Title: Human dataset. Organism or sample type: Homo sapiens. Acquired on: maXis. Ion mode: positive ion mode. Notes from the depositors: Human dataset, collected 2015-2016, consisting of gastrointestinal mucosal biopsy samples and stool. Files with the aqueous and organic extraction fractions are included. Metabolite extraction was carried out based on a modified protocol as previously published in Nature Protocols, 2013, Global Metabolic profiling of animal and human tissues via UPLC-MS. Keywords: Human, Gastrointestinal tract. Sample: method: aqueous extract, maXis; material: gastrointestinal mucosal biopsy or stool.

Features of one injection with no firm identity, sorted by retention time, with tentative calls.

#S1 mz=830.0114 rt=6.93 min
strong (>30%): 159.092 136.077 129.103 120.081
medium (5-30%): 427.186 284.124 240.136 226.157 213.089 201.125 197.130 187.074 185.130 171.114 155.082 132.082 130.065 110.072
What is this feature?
Fragments with one fitting formula: 130.065 C9H8N+. Commonly read as 130.065 (indole methylene), though other structures fit.

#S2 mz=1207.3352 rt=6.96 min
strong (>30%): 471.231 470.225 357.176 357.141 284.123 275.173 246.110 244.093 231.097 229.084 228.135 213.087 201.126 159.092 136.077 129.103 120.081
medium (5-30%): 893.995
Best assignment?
Unassigned.

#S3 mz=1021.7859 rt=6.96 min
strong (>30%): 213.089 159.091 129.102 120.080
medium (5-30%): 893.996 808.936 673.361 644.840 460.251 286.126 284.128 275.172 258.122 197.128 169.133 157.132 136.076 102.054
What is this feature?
Fragments with one fitting formula: 136.076 C8H10NO+, 102.054 C4H8NO2+. Commonly read as 136.076 (tyrosine immonium), though other structures fit.

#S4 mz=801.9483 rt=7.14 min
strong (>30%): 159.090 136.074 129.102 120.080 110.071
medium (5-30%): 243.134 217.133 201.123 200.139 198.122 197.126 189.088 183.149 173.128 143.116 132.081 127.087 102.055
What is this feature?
Fragments with one fitting formula: 132.081 C9H10N+, 127.087 C6H11N2O+, 102.055 C4H8NO2+.

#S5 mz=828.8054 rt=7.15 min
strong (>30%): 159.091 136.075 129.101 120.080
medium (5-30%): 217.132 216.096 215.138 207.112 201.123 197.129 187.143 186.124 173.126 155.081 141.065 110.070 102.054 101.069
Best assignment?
Fragments with one fitting formula: 141.065 C6H9N2O2+, 102.054 C4H8NO2+.

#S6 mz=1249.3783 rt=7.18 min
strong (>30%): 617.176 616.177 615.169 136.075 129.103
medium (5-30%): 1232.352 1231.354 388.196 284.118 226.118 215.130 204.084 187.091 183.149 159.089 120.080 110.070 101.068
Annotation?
Mass differences fit NH3 to 1232.352.

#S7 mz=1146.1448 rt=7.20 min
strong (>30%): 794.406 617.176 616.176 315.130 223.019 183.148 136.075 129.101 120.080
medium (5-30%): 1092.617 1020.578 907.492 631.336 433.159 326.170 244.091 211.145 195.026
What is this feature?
Not annotated.

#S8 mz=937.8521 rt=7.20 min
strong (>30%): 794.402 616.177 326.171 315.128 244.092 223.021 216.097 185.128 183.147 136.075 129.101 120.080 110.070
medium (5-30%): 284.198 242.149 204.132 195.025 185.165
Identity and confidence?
No confident match or formula.
